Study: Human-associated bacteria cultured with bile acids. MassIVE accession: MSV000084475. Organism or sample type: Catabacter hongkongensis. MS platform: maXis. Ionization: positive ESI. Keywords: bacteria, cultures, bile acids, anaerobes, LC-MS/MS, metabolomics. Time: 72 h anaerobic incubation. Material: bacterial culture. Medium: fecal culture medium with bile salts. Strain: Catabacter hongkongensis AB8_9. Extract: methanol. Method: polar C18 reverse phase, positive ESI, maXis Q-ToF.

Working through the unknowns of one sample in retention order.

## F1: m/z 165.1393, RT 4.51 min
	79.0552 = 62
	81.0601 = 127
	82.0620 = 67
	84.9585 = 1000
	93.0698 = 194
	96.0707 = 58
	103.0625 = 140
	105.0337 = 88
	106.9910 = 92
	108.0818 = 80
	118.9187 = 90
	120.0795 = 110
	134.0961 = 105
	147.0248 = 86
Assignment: Mass differences fit CH5N to 134.0961. Small ions: 134.0961 C9H12N+, 108.0818 C7H10N+, 93.0698 C7H9+, 79.0552 C6H7+. Formula: undetermined. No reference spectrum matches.

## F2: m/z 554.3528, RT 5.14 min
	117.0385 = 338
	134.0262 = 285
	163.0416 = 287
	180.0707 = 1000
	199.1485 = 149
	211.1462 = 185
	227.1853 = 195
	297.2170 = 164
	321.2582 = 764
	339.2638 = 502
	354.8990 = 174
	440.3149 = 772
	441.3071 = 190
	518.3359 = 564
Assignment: Formula: undetermined. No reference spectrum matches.

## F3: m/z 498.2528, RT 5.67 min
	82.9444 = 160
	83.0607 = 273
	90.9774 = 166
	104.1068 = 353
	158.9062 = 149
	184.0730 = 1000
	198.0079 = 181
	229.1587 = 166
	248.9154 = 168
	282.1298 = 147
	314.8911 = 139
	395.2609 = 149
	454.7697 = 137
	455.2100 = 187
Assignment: Small ions: 104.1068 C5H14NO+, 83.0607 C4H7N2+. Possible markers: 104.1068 (choline). Formula: undetermined. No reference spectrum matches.

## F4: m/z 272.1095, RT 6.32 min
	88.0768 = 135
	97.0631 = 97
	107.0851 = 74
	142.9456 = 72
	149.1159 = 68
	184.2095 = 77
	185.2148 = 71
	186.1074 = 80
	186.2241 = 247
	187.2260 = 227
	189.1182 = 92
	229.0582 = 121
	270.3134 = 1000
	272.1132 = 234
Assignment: Small ions: 149.1159 C7H17O3+, 107.0851 C8H11+, 88.0768 C4H10NO+. Formula: undetermined. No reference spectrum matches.

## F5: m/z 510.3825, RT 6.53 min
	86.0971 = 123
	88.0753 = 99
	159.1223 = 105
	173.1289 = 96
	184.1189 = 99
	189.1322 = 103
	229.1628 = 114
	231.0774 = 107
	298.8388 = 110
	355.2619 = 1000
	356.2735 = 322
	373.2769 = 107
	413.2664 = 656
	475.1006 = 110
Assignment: Small ions: 88.0753 C4H10NO+, 86.0971 C5H12N+. Formula: undetermined. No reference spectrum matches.

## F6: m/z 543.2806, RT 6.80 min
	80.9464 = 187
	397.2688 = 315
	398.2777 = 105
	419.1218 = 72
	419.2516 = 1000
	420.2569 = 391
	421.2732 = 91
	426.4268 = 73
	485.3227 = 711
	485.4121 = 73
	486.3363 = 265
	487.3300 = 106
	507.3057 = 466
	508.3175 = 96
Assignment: Mass differences fit HCl to 507.3057. Formula: undetermined. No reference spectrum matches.
